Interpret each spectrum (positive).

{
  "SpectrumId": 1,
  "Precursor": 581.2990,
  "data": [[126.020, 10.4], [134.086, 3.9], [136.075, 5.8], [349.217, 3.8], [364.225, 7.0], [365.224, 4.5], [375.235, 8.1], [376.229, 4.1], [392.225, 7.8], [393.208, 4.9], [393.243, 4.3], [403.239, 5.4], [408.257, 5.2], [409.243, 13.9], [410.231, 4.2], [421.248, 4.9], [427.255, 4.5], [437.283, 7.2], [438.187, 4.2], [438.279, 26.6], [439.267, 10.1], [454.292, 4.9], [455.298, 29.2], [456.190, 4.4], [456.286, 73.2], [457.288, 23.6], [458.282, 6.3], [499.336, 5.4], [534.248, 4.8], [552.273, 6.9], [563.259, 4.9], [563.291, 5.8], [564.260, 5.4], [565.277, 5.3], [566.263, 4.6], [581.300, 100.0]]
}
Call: Candidate ion formulas, none certain: C28H45N4O7S+, score 0.14. Observed at 3.3 min.

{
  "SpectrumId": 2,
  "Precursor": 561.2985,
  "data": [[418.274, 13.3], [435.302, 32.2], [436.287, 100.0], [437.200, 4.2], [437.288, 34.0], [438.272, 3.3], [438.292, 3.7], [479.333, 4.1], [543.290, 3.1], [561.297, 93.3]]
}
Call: Candidate ion formulas, none certain: C30H45N2O6S+, score 0.59. If C30H45N2O6S+: fragments: 437.200 C23H33O6S+, 436.287 C25H42NO3S+. Observed at 3.4 min.

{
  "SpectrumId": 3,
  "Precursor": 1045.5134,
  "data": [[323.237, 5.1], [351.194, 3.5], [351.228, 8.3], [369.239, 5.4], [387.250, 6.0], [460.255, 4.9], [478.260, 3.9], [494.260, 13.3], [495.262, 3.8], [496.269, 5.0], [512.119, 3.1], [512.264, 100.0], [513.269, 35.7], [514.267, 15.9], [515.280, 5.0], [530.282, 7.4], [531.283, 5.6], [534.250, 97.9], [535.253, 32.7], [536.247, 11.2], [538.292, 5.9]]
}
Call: Ion formula probably C52H82N2NaO14S2+. Another ion of the same compound would help confirm this. Observed at 3.7 min.

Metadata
Source given for the study: animalia
MS platform: maXis
Preparation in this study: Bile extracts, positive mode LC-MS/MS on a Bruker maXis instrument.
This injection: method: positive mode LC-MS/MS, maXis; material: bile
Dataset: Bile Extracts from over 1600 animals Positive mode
